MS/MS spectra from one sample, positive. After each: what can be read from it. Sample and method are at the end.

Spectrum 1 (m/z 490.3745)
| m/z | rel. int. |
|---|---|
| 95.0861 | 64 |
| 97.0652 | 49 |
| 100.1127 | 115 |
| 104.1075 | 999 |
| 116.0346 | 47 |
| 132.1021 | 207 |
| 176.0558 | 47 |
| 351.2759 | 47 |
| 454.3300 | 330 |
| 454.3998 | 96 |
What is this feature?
Likely LDGCC 16:0, CCCCCCCCCCCCCCCC(=O)OCC(O)COC(OCC[N+](C)(C)C)C(=O)[O-] or a close isomer (C26H51NO7, [M+H]+). Estimated probability 0.75. Retention 10.4 min.
Fragment ions: m/z 454.3300 C26H46O6+•; m/z 351.2759 C18H39O6+; m/z 176.0558 C6H10NO5+; m/z 132.1021 C6H14NO2+; m/z 116.0346 C4H6NO3+; m/z 104.1075 C5H14NO+; m/z 100.1127 C6H14N+; m/z 97.0652 C6H9O+; m/z 95.0861 C7H11+
Ranked candidates: LDGCC 16:0, CCCCCCCCCCCCCCCC(=O)OCC(O)COC(OCC[N+](C)(C)C)C(=O)[O-] as [M+H]+ (7%); LDGCC 16:0, CCCCCCCCCCCCCCCC(=O)OCC(O)COC(OCC[N+](C)(C)C)C(=O)O as [M]+ (4%); not listed (89%)

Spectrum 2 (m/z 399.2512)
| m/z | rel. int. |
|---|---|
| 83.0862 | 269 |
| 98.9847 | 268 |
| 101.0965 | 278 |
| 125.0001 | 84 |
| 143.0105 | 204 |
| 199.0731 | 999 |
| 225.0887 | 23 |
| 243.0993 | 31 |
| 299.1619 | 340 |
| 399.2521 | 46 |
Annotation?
[M+H]+ of C18H39O7P, probably Tri(butoxyethyl)phosphate, CCCCOCCOP(=O)(OCCOCCCC)OCCOCCCC. Likely class: Organic phosphoric acids and derivatives. Estimated probability 0.90. Retention 10.4 min.
Fragment ions: m/z 399.2521 C18H40O7P+ precursor; m/z 199.0731 C6H16O5P+; m/z 143.0105 C2H8O5P+; m/z 125.0001 C2H6O4P+; m/z 101.0965 C6H13O+ (piece *CCOCCCC); m/z 98.9847 H4O4P+; m/z 83.0862 C6H11+
Ranked candidates for C18H39O7P [M+H]+: Tri(butoxyethyl)phosphate, CCCCOCCOP(=O)(OCCOCCCC)OCCOCCCC (90%); not listed (10%)

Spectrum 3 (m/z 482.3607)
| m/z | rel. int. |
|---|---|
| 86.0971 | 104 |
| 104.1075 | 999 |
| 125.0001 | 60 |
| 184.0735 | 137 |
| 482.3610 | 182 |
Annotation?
Likely the lipid LPC O-16:0 (C24H52NO6P, [M+H]+). Estimated probability 0.84. Retention 10.4 min.
Fragment ions: m/z 482.3610 C24H53NO6P+ precursor; m/z 184.0735 C5H15NO4P+; m/z 125.0001 C2H6O4P+; m/z 104.1075 C5H14NO+; m/z 86.0971 C5H12N+

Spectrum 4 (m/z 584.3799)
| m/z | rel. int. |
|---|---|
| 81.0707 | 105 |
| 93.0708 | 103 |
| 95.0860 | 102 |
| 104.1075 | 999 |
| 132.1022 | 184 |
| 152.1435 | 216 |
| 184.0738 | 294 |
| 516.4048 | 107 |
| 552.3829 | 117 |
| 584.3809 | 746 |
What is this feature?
Ranked ion formulas (unconfirmed): C31H54NO9+ (84% of fragment height). Under C31H54NO9+: main product ions: 152.1435 C10H18N+, 132.1022 C6H14NO2+, 104.1075 C5H14NO+, 95.0860 C7H11+, 93.0708 C7H9+, 81.0707 C6H9+. Retention 10.5 min.

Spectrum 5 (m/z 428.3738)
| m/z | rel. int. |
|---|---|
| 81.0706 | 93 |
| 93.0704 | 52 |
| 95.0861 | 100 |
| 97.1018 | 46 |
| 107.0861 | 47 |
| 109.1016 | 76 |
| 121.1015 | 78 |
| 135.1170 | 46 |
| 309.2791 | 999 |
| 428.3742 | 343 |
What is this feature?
Ion C25H50NO4+, likely [M]+ of C25H50NO4; structure open. Retention 10.5 min.

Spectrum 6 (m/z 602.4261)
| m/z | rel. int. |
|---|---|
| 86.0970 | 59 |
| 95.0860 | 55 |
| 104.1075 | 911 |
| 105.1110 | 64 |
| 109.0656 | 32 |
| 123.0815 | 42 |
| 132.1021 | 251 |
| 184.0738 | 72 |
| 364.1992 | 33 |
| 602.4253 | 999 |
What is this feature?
Ranked ion formulas (unconfirmed): C32H60NO9+ (91% of fragment height). Under C32H60NO9+: peaks explained: 123.0815 C8H11O+, 95.0860 C7H11+. Retention 10.5 min.

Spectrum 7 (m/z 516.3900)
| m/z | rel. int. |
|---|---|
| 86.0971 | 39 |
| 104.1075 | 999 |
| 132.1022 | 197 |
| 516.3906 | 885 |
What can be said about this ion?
[M+H]+ of C28H53NO7; a weak lead is LDGCC 18:1, CCCCCCCCC=CCCCCCCCC(=O)OCC(O)COC(OCC[N+](C)(C)C)C(=O)[O-] or something close to it. Estimated probability 0.63. Retention 10.5 min.
Fragment ions: m/z 516.3906 C28H54NO7+ precursor; m/z 132.1022 C6H14NO2+; m/z 104.1075 C5H14NO+
Ranked candidates for C28H53NO7 [M+H]+: LDGCC 18:1, CCCCCCCCC=CCCCCCCCC(=O)OCC(O)COC(OCC[N+](C)(C)C)C(=O)[O-] (63%); not listed (37%)

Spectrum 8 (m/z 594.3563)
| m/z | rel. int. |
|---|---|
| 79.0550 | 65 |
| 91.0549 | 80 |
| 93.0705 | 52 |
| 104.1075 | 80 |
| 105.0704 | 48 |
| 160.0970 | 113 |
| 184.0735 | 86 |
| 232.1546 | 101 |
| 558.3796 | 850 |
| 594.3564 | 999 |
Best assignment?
Low-mass fragments fit 160.0970 C7H14NO3+, 105.0704 C8H9+, 104.1075 C5H14NO+, 93.0705 C7H9+, 91.0549 C7H7+, 79.0550 C6H7+. Retention 10.6 min.

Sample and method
Source given for the study: environmental samples
Instrument: Q Exactive
Preparation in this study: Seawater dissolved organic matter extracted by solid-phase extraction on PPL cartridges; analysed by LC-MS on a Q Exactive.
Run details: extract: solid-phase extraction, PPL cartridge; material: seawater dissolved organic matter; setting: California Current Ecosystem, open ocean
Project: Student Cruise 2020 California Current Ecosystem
Keywords: DOM, Ocean, CCE
